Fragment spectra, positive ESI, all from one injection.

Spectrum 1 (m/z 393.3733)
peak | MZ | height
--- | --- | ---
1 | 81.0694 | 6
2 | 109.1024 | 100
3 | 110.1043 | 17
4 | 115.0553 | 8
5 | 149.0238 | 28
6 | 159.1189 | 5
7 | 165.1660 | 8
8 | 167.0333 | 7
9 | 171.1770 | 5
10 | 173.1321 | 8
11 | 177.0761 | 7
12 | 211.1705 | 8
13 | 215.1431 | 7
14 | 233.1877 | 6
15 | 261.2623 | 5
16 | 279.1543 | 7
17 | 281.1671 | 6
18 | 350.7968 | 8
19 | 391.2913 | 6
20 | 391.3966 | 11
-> Tentative composition C26H49O2+. Eluted at 8.4 min.

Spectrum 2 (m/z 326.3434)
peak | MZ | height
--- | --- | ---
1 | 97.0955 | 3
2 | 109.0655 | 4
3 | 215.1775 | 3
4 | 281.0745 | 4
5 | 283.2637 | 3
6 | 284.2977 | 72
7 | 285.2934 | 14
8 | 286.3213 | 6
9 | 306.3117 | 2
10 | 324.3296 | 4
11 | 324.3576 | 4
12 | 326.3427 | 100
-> Tentative composition C21H44NO+. This scan alone may not settle the call. Eluted at 8.4 min.

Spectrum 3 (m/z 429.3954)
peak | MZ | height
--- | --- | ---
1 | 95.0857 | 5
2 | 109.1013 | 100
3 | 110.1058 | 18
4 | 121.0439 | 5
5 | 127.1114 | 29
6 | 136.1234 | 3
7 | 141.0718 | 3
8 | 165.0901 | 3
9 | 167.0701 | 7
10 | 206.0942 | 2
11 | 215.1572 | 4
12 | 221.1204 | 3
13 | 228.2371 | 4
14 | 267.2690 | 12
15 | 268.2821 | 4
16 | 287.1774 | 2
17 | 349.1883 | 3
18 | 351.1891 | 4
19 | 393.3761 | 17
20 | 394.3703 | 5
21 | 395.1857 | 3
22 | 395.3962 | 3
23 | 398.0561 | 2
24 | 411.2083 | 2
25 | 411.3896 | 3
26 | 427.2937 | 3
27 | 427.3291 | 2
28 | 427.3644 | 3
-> The ion is C26H53O4+. This scan alone may not settle the call. Eluted at 8.4 min.
Peak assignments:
267.2690 C18H35O+
127.1114 C8H15O+
109.1013 C8H13+
95.0857 C7H11+

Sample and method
Source: Homo sapiens
MS platform: maXis
Study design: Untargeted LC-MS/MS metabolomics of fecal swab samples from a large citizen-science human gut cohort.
Material: feces
Extract: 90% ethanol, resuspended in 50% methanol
Data set: AmericanGut3K dataset
Keywords: Fecal
Repository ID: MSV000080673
